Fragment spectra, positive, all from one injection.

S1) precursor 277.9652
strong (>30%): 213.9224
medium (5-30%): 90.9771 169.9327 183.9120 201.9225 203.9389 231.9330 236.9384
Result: Likely inorganic or metal-containing ion. Elutes at 9.1 min.

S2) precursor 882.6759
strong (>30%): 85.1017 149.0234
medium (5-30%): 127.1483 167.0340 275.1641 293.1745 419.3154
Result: Low-mass fragments fit 127.1483 C9H19+, 85.1017 C6H13+. No formula scored well. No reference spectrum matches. Elutes at 8.3 min.

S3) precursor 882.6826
strong (>30%): 85.1017 [C6H13+] 149.0233 [C8H5O3+]
medium (5-30%): 127.1483 [C9H19+] 167.0338 [C8H7O4+] 275.1638 [C17H23O3+] 293.1743 [C17H25O4+] 419.3154 [C26H43O4+]
Result: Tentative composition C54H92NO8+. Another ion of the same compound would help confirm this. Elutes at 8.3 min.

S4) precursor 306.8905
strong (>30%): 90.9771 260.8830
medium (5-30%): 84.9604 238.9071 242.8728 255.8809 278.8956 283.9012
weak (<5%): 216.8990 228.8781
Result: Likely inorganic or metal-containing ion. Elutes at 8.9 min.

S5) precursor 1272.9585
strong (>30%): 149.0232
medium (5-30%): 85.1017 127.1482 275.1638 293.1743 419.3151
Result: Low-mass fragments fit 127.1482 C9H19+, 85.1017 C6H13+. No formula scored well. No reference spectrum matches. Elutes at 8.4 min.

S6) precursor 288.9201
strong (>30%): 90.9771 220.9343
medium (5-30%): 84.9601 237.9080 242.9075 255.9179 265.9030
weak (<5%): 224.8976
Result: Likely inorganic or metal-containing ion. Elutes at 9.1 min.

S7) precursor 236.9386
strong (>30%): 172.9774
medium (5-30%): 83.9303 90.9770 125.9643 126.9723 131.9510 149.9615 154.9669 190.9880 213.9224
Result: Likely inorganic or metal-containing ion. Elutes at 9.0 min.

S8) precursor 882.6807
strong (>30%): 85.1017 [C6H13+] 149.0233 [C8H5O3+]
medium (5-30%): 127.1483 [C9H19+] 275.1639 [C17H23O3+] 293.1745 [C17H25O4+] 419.3155 [C26H43O4+]
weak (<5%): 167.0336 [C8H7O4+]
Result: Tentative composition C54H92NO8+. Another ion of the same compound would help confirm this. Elutes at 8.4 min.

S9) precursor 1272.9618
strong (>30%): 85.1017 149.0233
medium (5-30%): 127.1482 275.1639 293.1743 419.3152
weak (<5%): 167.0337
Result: Low-mass fragments fit 127.1482 C9H19+, 85.1017 C6H13+. No formula scored well. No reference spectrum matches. Elutes at 8.3 min.

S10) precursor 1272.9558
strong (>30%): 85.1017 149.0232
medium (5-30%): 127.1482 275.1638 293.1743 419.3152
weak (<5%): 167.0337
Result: Low-mass fragments fit 127.1482 C9H19+, 85.1017 C6H13+. No formula scored well. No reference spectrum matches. Elutes at 8.3 min.

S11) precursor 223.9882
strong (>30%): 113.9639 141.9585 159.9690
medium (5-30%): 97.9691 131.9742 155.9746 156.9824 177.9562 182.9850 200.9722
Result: Likely inorganic or metal-containing ion. Elutes at 9.2 min.

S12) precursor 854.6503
strong (>30%): 85.1017 [C6H13+] 149.0233 [C8H5O3+]
medium (5-30%): 127.1482 [C9H19+] 275.1639 [C17H23O3+] 293.1743 [C17H25O4+] 419.3151 [C26H43O4+]
weak (<5%): 167.0338 [C8H7O4+]
Result: Tentatively Diisononyl phthalate, CC(C)CCCCCCOC(=O)c1ccccc1C(=O)OCCCCCCC(C)C or a related isomer (C26H42O4, [2M+NH4]+). Another ion of the same compound would help confirm this. Elutes at 8.3 min.

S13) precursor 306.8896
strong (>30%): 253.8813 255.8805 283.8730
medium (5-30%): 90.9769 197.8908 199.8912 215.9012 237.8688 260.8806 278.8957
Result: Likely inorganic or metal-containing ion. Elutes at 9.2 min.

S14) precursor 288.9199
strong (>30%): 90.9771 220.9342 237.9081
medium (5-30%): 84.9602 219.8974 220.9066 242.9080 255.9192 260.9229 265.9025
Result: Likely inorganic or metal-containing ion. Elutes at 9.1 min.

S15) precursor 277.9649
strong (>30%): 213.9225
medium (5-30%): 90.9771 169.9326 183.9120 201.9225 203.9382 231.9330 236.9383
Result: Likely inorganic or metal-containing ion. Elutes at 9.2 min.

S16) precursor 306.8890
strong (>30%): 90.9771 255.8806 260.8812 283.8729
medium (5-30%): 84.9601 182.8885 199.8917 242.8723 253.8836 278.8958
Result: Likely inorganic or metal-containing ion. Elutes at 9.0 min.

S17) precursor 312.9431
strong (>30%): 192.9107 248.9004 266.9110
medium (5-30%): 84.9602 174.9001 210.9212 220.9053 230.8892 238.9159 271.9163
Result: Likely inorganic or metal-containing ion. Elutes at 9.1 min.

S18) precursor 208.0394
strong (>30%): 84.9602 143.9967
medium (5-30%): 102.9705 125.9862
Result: Likely calcium adduct ion: CaC7H10N3O2+. Elutes at 9.1 min.

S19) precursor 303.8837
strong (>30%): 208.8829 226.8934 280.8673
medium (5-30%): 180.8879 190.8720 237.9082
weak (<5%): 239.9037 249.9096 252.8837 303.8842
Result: Likely inorganic or metal-containing ion. Elutes at 9.2 min.

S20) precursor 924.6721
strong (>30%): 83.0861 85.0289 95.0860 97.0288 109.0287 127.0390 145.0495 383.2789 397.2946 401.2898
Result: Low-mass fragments fit 127.0390 C6H7O3+, 109.0287 C6H5O2+, 97.0288 C5H5O2+, 95.0860 C7H11+, 85.0289 C4H5O2+, 83.0861 C6H11+. No formula scored well. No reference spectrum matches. Elutes at 8.4 min.

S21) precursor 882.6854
strong (>30%): 85.1017 [C6H13+] 149.0233 [C8H5O3+]
medium (5-30%): 127.1483 [C9H19+] 275.1640 [C17H23O3+] 293.1743 [C17H25O4+] 419.3152 [C26H43O4+]
weak (<5%): 167.0335 [C8H7O4+]
Result: Tentative composition C54H92NO8+. Another ion of the same compound would help confirm this. Elutes at 8.3 min.

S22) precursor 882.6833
strong (>30%): 85.1017 [C6H13+] 149.0233 [C8H5O3+]
medium (5-30%): 127.1482 [C9H19+] 167.0339 [C8H7O4+] 275.1639 [C17H23O3+] 293.1746 [C17H25O4+] 419.3154 [C26H43O4+]
Result: C54H92NO8+; most likely C27H44O4 as [2M+NH4]+. No structure assigned. Another ion of the same compound would help confirm this. Elutes at 8.3 min.

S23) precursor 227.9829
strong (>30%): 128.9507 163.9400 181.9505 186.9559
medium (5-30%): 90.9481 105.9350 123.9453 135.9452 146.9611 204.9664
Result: Likely inorganic or metal-containing ion. Elutes at 9.2 min.

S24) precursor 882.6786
strong (>30%): 85.1017 [C6H13+] 149.0233 [C8H5O3+]
medium (5-30%): 127.1483 [C9H19+] 275.1640 [C17H23O3+] 293.1744 [C17H25O4+] 419.3155 [C26H43O4+]
Result: Tentative composition C54H92NO8+. Another ion of the same compound would help confirm this. Elutes at 8.4 min.

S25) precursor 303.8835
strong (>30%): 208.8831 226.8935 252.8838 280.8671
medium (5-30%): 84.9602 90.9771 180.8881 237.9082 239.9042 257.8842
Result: Likely inorganic or metal-containing ion. Elutes at 9.1 min.

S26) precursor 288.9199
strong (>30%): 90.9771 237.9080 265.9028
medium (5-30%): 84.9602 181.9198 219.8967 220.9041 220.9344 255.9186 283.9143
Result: Likely inorganic or metal-containing ion. Elutes at 9.2 min.

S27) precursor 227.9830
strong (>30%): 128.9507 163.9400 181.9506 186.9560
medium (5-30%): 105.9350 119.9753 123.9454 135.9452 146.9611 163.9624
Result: Likely inorganic or metal-containing ion. Elutes at 9.1 min.

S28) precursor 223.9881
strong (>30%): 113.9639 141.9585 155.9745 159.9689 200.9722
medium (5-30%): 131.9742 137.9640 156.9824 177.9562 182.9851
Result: Likely inorganic or metal-containing ion. Elutes at 9.1 min.

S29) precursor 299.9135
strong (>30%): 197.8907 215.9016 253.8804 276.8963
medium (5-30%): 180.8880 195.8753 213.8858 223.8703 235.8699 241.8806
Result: Likely inorganic or metal-containing ion. Elutes at 9.2 min.

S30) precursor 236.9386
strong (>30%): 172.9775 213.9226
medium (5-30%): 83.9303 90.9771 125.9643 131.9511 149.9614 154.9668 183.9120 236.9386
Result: Likely inorganic or metal-containing ion. Elutes at 9.2 min.

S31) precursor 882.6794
strong (>30%): 85.1017 [C6H13+] 149.0233 [C8H5O3+]
medium (5-30%): 127.1482 [C9H19+] 167.0338 [C8H7O4+] 275.1641 [C17H23O3+] 293.1743 [C17H25O4+] 419.3154 [C26H43O4+]
Result: Tentative composition C54H92NO8+. Another ion of the same compound would help confirm this. Elutes at 8.3 min.

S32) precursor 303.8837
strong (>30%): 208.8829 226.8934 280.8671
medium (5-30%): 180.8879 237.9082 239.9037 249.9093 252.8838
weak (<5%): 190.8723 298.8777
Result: Likely inorganic or metal-containing ion. Elutes at 9.1 min.

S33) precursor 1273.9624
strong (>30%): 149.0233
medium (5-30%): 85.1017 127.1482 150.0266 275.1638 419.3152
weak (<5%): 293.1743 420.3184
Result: Low-mass fragments fit 127.1482 C9H19+, 85.1017 C6H13+. No formula scored well. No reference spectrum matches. Elutes at 8.4 min.

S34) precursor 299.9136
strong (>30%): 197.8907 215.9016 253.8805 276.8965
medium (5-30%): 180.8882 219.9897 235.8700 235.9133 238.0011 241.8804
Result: Likely inorganic or metal-containing ion. Elutes at 9.1 min.

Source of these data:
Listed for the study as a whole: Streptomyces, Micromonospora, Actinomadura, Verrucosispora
Mass spectrometer: Q Exactive
Medium: medium A1
Strain: PTE-078
Extract: ethyl acetate
Method: Q Exactive, C18, positive mode
Time: 7 days
Material: bacterial culture crude extract
Title: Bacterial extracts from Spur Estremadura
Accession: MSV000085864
